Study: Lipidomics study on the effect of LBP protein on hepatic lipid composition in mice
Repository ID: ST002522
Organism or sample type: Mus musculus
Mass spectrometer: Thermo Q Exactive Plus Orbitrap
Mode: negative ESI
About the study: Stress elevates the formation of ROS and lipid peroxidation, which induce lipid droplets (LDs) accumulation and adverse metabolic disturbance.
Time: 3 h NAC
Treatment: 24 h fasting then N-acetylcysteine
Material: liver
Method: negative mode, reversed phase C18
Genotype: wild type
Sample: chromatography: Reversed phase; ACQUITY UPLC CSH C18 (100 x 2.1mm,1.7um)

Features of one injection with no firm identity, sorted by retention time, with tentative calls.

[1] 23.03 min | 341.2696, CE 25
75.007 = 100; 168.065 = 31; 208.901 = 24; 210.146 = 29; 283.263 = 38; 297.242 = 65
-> Tentative composition C20H37O4-. This scan alone may not settle the call.

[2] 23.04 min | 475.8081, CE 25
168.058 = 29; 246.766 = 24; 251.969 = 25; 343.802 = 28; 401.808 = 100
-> Reads as inorganic or metal-containing ion. Confidence 0.65.

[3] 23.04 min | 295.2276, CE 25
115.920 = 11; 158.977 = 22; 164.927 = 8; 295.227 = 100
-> Reads as inorganic or metal-containing ion. This scan alone may not settle the call. Confidence 0.78.

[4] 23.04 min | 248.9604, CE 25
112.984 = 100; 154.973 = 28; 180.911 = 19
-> Reads as inorganic or metal-containing ion. Confidence 0.80. The spectrum may be mixed.

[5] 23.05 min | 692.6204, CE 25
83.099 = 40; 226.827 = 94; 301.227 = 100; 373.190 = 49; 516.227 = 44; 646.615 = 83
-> Losses from the precursor: CH2O2 to 646.615. Tentative composition C43H82NO5-.

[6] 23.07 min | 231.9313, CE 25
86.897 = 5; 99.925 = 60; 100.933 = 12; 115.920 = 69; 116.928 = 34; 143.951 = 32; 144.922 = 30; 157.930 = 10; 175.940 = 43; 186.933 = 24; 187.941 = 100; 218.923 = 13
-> Reads as inorganic or metal-containing ion. Confidence 0.80.

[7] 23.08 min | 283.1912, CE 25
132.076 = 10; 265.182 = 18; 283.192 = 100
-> Tentative composition C16H27O4-. This scan alone may not settle the call.

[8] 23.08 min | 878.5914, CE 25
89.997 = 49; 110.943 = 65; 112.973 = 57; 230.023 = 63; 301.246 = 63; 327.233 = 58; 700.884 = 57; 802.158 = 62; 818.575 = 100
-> Tentative composition C49H85NO10P-. This scan alone may not settle the call. Much of the strong signal is not assigned to this ion.

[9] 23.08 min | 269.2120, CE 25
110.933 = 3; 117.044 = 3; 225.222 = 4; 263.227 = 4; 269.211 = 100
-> Losses from the precursor: CO2 to 225.222. Tentative composition C16H29O3-.

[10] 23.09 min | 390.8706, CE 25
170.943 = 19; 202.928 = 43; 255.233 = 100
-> Reads as inorganic or metal-containing ion. This scan alone may not settle the call. Confidence 0.78.

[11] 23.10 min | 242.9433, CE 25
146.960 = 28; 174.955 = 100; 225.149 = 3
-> Reads as inorganic or metal-containing ion. This scan alone may not settle the call. Confidence 0.78. The spectrum may be mixed.

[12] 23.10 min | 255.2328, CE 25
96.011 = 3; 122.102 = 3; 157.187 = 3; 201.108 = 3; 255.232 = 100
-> Tentative composition C16H31O2-. May be an in-source fragment.

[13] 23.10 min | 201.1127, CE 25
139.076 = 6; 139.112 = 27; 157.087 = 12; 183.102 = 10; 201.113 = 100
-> Losses from the precursor: H2O to 183.102. Assigned ions: 157.087 C8H13O3-, 139.112 C9H15O-. Ion C10H17O4-, likely [M-H]- of C10H18O4; structure open. Confidence 0.76.
Possible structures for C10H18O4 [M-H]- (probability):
  Sebacic acid, O=C(O)CCCCCCCCC(=O)O: 30%
  not listed: 70%

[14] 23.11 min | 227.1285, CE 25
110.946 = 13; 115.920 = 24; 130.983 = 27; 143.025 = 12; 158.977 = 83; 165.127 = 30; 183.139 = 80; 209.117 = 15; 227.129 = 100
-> Losses from the precursor: CO2 to 183.139. Composition C12H19O4-; not identified further. This scan alone may not settle the call. The spectrum may be mixed.

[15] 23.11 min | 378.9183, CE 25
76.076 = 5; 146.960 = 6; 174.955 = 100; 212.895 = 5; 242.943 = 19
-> Reads as inorganic or metal-containing ion. Confidence 0.80.

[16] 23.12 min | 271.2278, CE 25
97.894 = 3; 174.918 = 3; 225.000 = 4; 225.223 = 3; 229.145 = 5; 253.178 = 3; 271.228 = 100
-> Losses from the precursor: CH2O2 to 225.223. Tentative composition C16H31O3-.

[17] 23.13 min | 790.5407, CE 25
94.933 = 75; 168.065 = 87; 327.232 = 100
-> Tentative composition C45H77NO8P-. This scan alone may not settle the call.

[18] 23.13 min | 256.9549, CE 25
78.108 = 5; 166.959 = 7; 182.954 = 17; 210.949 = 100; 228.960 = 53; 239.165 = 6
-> Reads as inorganic or metal-containing ion. Confidence 0.80.

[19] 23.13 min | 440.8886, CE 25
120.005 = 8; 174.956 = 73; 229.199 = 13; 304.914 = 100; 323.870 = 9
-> Reads as inorganic or metal-containing ion. Confidence 0.65.
